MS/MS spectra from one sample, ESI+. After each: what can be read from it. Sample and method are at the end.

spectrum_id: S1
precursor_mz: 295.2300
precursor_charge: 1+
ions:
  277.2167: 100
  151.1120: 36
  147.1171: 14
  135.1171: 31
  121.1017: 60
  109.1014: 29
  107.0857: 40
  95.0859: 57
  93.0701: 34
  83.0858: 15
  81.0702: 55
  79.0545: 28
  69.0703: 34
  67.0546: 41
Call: By mass alone: 95.0859 C7H11+, 93.0701 C7H9+, 83.0858 C6H11+, 81.0702 C6H9+, 79.0545 C6H7+, 69.0703 C5H9+, 67.0546 C5H7+. tR 246 s.

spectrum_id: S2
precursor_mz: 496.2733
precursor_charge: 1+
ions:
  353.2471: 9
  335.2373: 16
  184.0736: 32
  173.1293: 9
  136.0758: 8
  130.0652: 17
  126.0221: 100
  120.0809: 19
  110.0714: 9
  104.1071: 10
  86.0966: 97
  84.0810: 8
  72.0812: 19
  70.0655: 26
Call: By mass alone: 136.0758 C8H10NO+, 130.0652 C9H8N+, 120.0809 C8H10N+, 110.0714 C5H8N3+, 104.1071 C5H14NO+, 86.0966 C5H12N+, 84.0810 C5H10N+, 72.0812 C4H10N+, 70.0655 C4H8N+. Possible markers: 130.0652 (indole methylene), 120.0809 (phenylalanine immonium), 70.0655 (proline immonium). tR 233 s.

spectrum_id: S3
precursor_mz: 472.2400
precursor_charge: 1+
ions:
  347.1622: 15  # C18H23N2O5+
  303.1699: 11  # C17H23N2O3+
  227.1756: 7  # C12H23N2O2+
  199.1806: 16  # C11H23N2O+
  180.1021: 42  # C10H14NO2+
  155.0820: 11  # C7H11N2O2+
  131.0704: 23  # C6H11O3+
  120.0809: 13  # C8H10N+
  110.0716: 19  # C5H8N3+
  86.0966: 100  # C5H12N+
  84.0810: 9  # C5H10N+
  72.0812: 14  # C4H10N+
  70.0655: 48  # C4H8N+
  59.0497: 15  # C3H7O+
Call: Ion formula probably C20H34N5O8+. This spectrum alone may not be enough to confirm it. tR 228 s.

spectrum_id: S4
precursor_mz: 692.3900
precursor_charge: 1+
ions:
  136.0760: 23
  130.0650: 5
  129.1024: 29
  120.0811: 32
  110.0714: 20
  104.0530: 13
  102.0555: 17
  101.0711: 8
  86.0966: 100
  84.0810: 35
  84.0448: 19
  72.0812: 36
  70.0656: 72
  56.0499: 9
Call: By mass alone: 136.0760 C8H10NO+, 129.1024 C6H13N2O+, 120.0811 C8H10N+, 110.0714 C5H8N3+, 102.0555 C4H8NO2+, 101.0711 C4H9N2O+, 86.0966 C5H12N+, 84.0810 C5H10N+, 84.0448 C4H6NO+, 72.0812 C4H10N+, 70.0656 C4H8N+, 56.0499 C3H6N+. Possible markers: 136.0760 (tyrosine immonium), 120.0811 (phenylalanine immonium), 110.0714 (histidine immonium). tR 247 s.

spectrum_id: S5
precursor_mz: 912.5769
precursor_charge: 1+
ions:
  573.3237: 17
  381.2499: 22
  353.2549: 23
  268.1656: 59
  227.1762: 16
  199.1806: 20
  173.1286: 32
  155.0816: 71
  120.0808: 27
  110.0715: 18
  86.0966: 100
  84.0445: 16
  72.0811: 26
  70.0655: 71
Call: By mass alone: 173.1286 C8H17N2O2+, 155.0816 C7H11N2O2+, 120.0808 C8H10N+, 110.0715 C5H8N3+, 86.0966 C5H12N+, 84.0445 C4H6NO+, 72.0811 C4H10N+, 70.0655 C4H8N+. Possible markers: 120.0808 (phenylalanine immonium), 110.0715 (histidine immonium), 86.0966 (leucine or isoleucine immonium). tR 227 s.

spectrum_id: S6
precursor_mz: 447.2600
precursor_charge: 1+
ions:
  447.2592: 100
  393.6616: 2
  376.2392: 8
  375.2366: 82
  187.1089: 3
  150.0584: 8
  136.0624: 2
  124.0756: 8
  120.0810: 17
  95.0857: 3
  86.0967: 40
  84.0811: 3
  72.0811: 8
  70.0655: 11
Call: Ion formula probably C23H35N4O5+. This ion alone may not settle the call. tR 239 s.

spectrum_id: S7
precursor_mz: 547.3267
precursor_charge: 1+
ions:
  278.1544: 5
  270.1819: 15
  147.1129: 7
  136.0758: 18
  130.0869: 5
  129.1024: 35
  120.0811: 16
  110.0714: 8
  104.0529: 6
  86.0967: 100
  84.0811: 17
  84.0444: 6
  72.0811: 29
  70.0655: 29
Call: By mass alone: 147.1129 C6H15N2O2+, 136.0758 C8H10NO+, 130.0869 C6H12NO2+, 129.1024 C6H13N2O+, 120.0811 C8H10N+, 110.0714 C5H8N3+, 86.0967 C5H12N+, 84.0811 C5H10N+, 84.0444 C4H6NO+, 72.0811 C4H10N+, 70.0655 C4H8N+. Possible markers: 136.0758 (tyrosine immonium), 120.0811 (phenylalanine immonium), 86.0967 (leucine or isoleucine immonium). tR 246 s.

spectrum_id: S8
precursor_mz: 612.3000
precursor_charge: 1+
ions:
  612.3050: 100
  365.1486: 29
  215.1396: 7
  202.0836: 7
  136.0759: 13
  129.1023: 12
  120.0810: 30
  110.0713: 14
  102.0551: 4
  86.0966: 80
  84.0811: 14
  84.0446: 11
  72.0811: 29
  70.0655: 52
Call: By mass alone: 136.0759 C8H10NO+, 129.1023 C6H13N2O+, 120.0810 C8H10N+, 110.0713 C5H8N3+, 86.0966 C5H12N+, 84.0811 C5H10N+, 84.0446 C4H6NO+, 72.0811 C4H10N+, 70.0655 C4H8N+. Possible markers: 136.0759 (tyrosine immonium), 120.0810 (phenylalanine immonium), 110.0713 (histidine immonium). tR 228 s.

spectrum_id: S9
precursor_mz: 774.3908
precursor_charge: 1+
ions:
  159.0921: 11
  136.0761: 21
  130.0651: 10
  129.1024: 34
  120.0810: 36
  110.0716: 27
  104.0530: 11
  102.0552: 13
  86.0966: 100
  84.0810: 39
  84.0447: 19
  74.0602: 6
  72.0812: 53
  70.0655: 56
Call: By mass alone: 159.0921 C10H11N2+, 136.0761 C8H10NO+, 130.0651 C9H8N+, 129.1024 C6H13N2O+, 120.0810 C8H10N+, 110.0716 C5H8N3+, 102.0552 C4H8NO2+, 86.0966 C5H12N+, 84.0810 C5H10N+, 84.0447 C4H6NO+, 74.0602 C3H8NO+, 72.0812 C4H10N+, 70.0655 C4H8N+. Possible markers: 136.0761 (tyrosine immonium), 120.0810 (phenylalanine immonium), 110.0716 (histidine immonium). tR 243 s.

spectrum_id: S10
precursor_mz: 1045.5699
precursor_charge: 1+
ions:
  261.1238: 24  # C14H17N2O3+
  233.1290: 28  # C13H17N2O2+
  173.1289: 52  # C8H17N2O2+
  136.0757: 26  # C8H10NO+
  129.1025: 29  # C6H13N2O+
  120.0808: 37  # C8H10N+
  110.0716: 19
  104.0530: 11  # C4H10NS+
  101.0713: 23  # C4H9N2O+
  86.0966: 100  # C5H12N+
  84.0810: 23  # C5H10N+
  74.0605: 11  # C3H8NO+
  72.0811: 33  # C4H10N+
  70.0655: 81  # C4H8N+
Call: Ion formula probably C52H89N2O15S2+. This ion alone may not settle the call. tR 243 s.

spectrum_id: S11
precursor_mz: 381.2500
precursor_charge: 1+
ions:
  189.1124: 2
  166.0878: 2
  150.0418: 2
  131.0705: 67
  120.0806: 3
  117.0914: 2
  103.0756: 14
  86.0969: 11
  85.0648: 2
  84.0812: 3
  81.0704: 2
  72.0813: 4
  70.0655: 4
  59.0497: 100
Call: Ranked ion formulas (unconfirmed): C19H33N4O4+ (score 0.65, explains 91%). If right, neutral C19H32N4O4, [M+H]+. If C19H33N4O4+: fragments: 131.0705 C6H11O3+, 103.0756 C5H11O2+, 86.0969 C5H12N+, 70.0655 C4H8N+, 59.0497 C3H7O+. tR 233 s.

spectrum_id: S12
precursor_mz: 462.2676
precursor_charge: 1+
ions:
  462.2677: 73  # precursor
  337.2528: 69  # C24H33O+
  319.2431: 46  # C24H31+
  227.1796: 19  # C17H23+
  227.1438: 34  # C16H19O+
  213.1642: 22  # C16H21+
  209.1328: 39  # C16H17+
  208.0643: 28  # C7H14NO4S+
  199.1489: 22  # C15H19+
  159.1174: 25  # C12H15+
  126.0222: 100  # C2H8NO3S+
  120.0811: 22  # C8H10N+
  86.0967: 35  # C5H12N+
  70.0656: 21  # C4H8N+
Call: Ion formula probably C26H40NO4S+. tR 236 s.

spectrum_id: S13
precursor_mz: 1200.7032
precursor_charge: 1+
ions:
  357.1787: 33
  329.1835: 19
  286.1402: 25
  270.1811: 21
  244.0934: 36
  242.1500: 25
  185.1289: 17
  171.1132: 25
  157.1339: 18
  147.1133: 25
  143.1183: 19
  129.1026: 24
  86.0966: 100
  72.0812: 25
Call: By mass alone: 171.1132 C8H15N2O2+, 157.1339 C8H17N2O+, 147.1133 C6H15N2O2+, 143.1183 C7H15N2O+, 129.1026 C6H13N2O+, 86.0966 C5H12N+, 72.0812 C4H10N+. Possible markers: 86.0966 (leucine or isoleucine immonium). tR 244 s.

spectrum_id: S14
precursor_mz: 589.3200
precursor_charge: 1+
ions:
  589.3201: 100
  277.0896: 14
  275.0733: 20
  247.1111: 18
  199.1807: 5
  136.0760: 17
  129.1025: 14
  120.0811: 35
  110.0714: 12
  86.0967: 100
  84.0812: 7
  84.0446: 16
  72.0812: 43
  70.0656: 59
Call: Ranked ion formulas (unconfirmed): C25H45N6O10+ (score 0.12, explains 97%). By mass alone: 136.0760 C8H10NO+, 129.1025 C6H13N2O+, 120.0811 C8H10N+, 110.0714 C5H8N3+, 86.0967 C5H12N+, 84.0812 C5H10N+, 84.0446 C4H6NO+, 72.0812 C4H10N+, 70.0656 C4H8N+. Possible markers: 136.0760 (tyrosine immonium), 120.0811 (phenylalanine immonium), 86.0967 (leucine or isoleucine immonium). tR 238 s.

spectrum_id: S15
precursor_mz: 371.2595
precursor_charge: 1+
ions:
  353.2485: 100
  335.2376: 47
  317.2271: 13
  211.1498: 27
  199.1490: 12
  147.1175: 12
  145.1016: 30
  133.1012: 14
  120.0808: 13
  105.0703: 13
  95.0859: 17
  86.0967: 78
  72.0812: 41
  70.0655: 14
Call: Losses from the precursor: H2O to 353.2485, 3 H2O to 317.2271. By mass alone: 147.1175 C11H15+, 145.1016 C11H13+, 133.1012 C10H13+, 120.0808 C8H10N+, 105.0703 C8H9+, 95.0859 C7H11+, 86.0967 C5H12N+, 72.0812 C4H10N+, 70.0655 C4H8N+. Possible markers: 86.0967 (leucine or isoleucine immonium). tR 237 s.

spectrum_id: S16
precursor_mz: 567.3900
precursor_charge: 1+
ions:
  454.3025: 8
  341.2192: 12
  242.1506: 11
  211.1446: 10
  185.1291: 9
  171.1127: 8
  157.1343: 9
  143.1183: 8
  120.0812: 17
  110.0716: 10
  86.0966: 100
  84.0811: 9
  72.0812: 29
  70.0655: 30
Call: By mass alone: 157.1343 C8H17N2O+, 143.1183 C7H15N2O+, 120.0812 C8H10N+, 110.0716 C5H8N3+, 86.0966 C5H12N+, 84.0811 C5H10N+, 72.0812 C4H10N+, 70.0655 C4H8N+. Possible markers: 120.0812 (phenylalanine immonium), 86.0966 (leucine or isoleucine immonium), 70.0655 (proline immonium). tR 226 s.

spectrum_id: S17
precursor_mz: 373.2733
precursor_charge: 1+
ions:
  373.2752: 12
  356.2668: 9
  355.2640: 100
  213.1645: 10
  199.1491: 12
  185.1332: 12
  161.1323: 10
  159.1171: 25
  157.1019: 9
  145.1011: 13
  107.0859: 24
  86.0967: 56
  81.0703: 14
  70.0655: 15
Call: Losses from the precursor: H2O to 355.2640. By mass alone: 161.1323 C12H17+, 159.1171 C12H15+, 157.1019 C12H13+, 145.1011 C11H13+, 107.0859 C8H11+, 86.0967 C5H12N+, 81.0703 C6H9+, 70.0655 C4H8N+. Possible markers: 86.0967 (leucine or isoleucine immonium). tR 243 s.

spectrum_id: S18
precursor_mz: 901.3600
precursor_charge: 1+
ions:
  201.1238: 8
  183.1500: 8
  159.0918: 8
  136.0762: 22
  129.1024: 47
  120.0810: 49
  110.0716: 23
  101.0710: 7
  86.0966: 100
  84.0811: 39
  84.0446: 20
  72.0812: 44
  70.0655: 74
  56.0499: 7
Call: By mass alone: 159.0918 C10H11N2+, 136.0762 C8H10NO+, 129.1024 C6H13N2O+, 120.0810 C8H10N+, 110.0716 C5H8N3+, 101.0710 C4H9N2O+, 86.0966 C5H12N+, 84.0811 C5H10N+, 84.0446 C4H6NO+, 72.0812 C4H10N+, 70.0655 C4H8N+, 56.0499 C3H6N+. Possible markers: 136.0762 (tyrosine immonium), 120.0810 (phenylalanine immonium), 110.0716 (histidine immonium). tR 245 s.

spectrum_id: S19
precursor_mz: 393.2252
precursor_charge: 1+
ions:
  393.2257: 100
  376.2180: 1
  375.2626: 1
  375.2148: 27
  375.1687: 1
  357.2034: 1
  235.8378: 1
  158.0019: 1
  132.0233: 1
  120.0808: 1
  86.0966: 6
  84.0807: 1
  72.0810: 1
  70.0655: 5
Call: Losses from the precursor: H2O to 375.2148. By mass alone: 86.0966 C5H12N+, 70.0655 C4H8N+. Possible markers: 86.0966 (leucine or isoleucine immonium), 70.0655 (proline immonium). tR 231 s.

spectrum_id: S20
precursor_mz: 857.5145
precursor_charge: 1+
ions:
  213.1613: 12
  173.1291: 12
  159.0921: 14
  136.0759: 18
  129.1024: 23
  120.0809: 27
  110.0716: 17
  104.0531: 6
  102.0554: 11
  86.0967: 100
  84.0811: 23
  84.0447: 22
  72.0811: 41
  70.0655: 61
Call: By mass alone: 173.1291 C8H17N2O2+, 159.0921 C10H11N2+, 136.0759 C8H10NO+, 129.1024 C6H13N2O+, 120.0809 C8H10N+, 110.0716 C5H8N3+, 102.0554 C4H8NO2+, 86.0967 C5H12N+, 84.0811 C5H10N+, 84.0447 C4H6NO+, 72.0811 C4H10N+, 70.0655 C4H8N+. Possible markers: 136.0759 (tyrosine immonium), 120.0809 (phenylalanine immonium), 110.0716 (histidine immonium). tR 242 s.

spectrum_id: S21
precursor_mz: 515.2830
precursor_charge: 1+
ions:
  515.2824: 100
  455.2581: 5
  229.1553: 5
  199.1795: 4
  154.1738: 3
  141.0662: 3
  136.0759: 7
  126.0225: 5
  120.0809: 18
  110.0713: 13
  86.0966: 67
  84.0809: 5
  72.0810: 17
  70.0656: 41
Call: By mass alone: 136.0759 C8H10NO+, 120.0809 C8H10N+, 110.0713 C5H8N3+, 86.0966 C5H12N+, 84.0809 C5H10N+, 72.0810 C4H10N+, 70.0656 C4H8N+. Possible markers: 120.0809 (phenylalanine immonium), 110.0713 (histidine immonium), 86.0966 (leucine or isoleucine immonium). tR 242 s.

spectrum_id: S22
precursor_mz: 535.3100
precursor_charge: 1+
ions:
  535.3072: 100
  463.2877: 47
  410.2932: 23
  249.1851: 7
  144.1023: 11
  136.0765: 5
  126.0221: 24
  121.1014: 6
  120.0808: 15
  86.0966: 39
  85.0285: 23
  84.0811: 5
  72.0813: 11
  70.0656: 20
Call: By mass alone: 144.1023 C7H14NO2+, 136.0765 C8H10NO+, 121.1014 C9H13+, 120.0808 C8H10N+, 86.0966 C5H12N+, 85.0285 C4H5O2+, 84.0811 C5H10N+, 72.0813 C4H10N+, 70.0656 C4H8N+. Possible markers: 120.0808 (phenylalanine immonium), 86.0966 (leucine or isoleucine immonium), 70.0656 (proline immonium). tR 246 s.

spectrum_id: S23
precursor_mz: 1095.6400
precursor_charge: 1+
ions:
  529.2632: 54
  454.3000: 43
  355.2349: 22
  341.2185: 22
  327.2389: 29  # C16H31N4O3+
  270.1809: 13  # C13H24N3O3+
  242.1507: 33  # C11H20N3O3+
  227.1030: 45  # C10H15N2O4+
  199.1077: 34  # C9H15N2O3+
  171.1131: 12  # C8H15N2O2+
  157.1341: 23  # C8H17N2O+
  86.0965: 100  # C5H12N+
  72.0810: 20  # C4H10N+
  70.0656: 67  # C4H8N+
Call: C50H87N12O15+; most likely C50H86N12O15 as [M+H]+. No structure assigned. tR 227 s.

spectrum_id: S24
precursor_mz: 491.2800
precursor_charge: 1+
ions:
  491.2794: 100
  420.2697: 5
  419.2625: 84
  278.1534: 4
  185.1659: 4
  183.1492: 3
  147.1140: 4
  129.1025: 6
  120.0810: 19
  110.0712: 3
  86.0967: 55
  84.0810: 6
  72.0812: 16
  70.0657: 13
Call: Ranked ion formulas (unconfirmed): C32H35N4O+ (score 0.12, explains 86%). By mass alone: 129.1025 C6H13N2O+, 120.0810 C8H10N+, 86.0967 C5H12N+, 84.0810 C5H10N+, 72.0812 C4H10N+, 70.0657 C4H8N+. Possible markers: 120.0810 (phenylalanine immonium), 86.0967 (leucine or isoleucine immonium), 70.0657 (proline immonium). tR 243 s.

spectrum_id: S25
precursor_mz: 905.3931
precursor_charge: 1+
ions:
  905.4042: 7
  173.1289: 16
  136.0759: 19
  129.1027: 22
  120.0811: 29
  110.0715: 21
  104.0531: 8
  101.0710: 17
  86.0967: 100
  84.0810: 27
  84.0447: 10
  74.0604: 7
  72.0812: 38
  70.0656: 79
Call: By mass alone: 173.1289 C8H17N2O2+, 136.0759 C8H10NO+, 129.1027 C6H13N2O+, 120.0811 C8H10N+, 110.0715 C5H8N3+, 101.0710 C4H9N2O+, 86.0967 C5H12N+, 84.0810 C5H10N+, 84.0447 C4H6NO+, 74.0604 C3H8NO+, 72.0812 C4H10N+, 70.0656 C4H8N+. Possible markers: 136.0759 (tyrosine immonium), 120.0811 (phenylalanine immonium), 110.0715 (histidine immonium). tR 236 s.

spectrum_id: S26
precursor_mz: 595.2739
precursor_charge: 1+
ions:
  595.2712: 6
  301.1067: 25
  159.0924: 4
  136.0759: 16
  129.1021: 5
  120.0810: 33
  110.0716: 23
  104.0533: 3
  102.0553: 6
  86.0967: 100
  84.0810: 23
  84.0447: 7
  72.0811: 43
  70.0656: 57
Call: By mass alone: 136.0759 C8H10NO+, 120.0810 C8H10N+, 110.0716 C5H8N3+, 102.0553 C4H8NO2+, 86.0967 C5H12N+, 84.0810 C5H10N+, 84.0447 C4H6NO+, 72.0811 C4H10N+, 70.0656 C4H8N+. Possible markers: 136.0759 (tyrosine immonium), 120.0810 (phenylalanine immonium), 110.0716 (histidine immonium). tR 239 s.

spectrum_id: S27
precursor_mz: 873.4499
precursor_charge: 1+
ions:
  201.1240: 9  # C9H17N2O3+
  173.1292: 9  # C8H17N2O2+
  159.0921: 18  # C10H11N2+
  136.0766: 18  # C8H10NO+
  129.1023: 20  # C6H13N2O+
  120.0808: 28  # C8H10N+
  110.0714: 25  # C5H8N3+
  104.0531: 15
  86.0966: 100  # C5H12N+
  84.0810: 30  # C5H10N+
  84.0447: 14  # C4H6NO+
  74.0605: 15  # C3H8NO+
  72.0812: 54  # C4H10N+
  70.0655: 70  # C4H8N+
Call: C43H62N8NaO10+; most likely C43H62N8O10 as [M+Na]+. No structure assigned. This ion alone may not settle the call. tR 239 s.

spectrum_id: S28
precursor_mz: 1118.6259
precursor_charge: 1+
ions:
  531.2571: 68
  326.2442: 42  # C17H32N3O3+
  284.1396: 52  # C16H18N3O2+
  256.1457: 42  # C15H18N3O+
  248.1244: 27  # C9H18N3O5+
  227.1758: 100  # C12H23N2O2+
  199.1808: 47  # C11H23N2O+
  159.0920: 30  # C10H11N2+
  147.0768: 22  # C5H11N2O3+
  136.0759: 26  # C8H10NO+
  125.0712: 38  # C6H9N2O+
  86.0966: 46  # C5H12N+
  72.0811: 33  # C4H10N+
  70.0655: 77  # C4H8N+
Call: C56H84N11O13+; most likely C56H83N11O13 as [M+H]+. No structure assigned. Likely class: Polypeptides. tR 229 s.
Possible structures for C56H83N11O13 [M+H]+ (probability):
0.16 CC(C)CC(N)C(=O)NC(CC(C)C)C(=O)NC(C(=O)NC(C(=O)NC(Cc1ccc(O)cc1)C(=O)N1CCCC1C(=O)NC(Cc1c[nH]c2ccccc12)C(=O)NC(C(=O)NC(CCC(N)=O)C(=O)O)C(C)O)C(C)C)C(C)C (in silico)
0.84 none of these

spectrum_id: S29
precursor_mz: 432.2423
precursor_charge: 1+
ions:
  432.2409: 100  # precursor
  414.2320: 83  # C21H36NO5S+
  304.1218: 51  # C13H22NO5S+
  293.2113: 46  # C18H29O3+
  286.1103: 27  # C13H20NO4S+
  258.1157: 43  # C12H20NO3S+
  240.1055: 75  # C12H18NO2S+
  146.0273: 28  # C5H8NO2S+
  120.0811: 16  # C8H10N+
  109.1012: 27  # C8H13+
  86.0965: 63  # C5H12N+
  81.0702: 15  # C6H9+
  70.0655: 24  # C4H8N+
  69.0702: 51  # C5H9+
Call: Ion formula probably C21H38NO6S+. tR 243 s.

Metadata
Organism or sample type: Mus musculus
MS platform: Q Exactive
Method: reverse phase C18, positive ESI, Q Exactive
Material: caecum
Extract: methanol-water (1:1)
Study: ABX 3D Mouse Plates 1-16
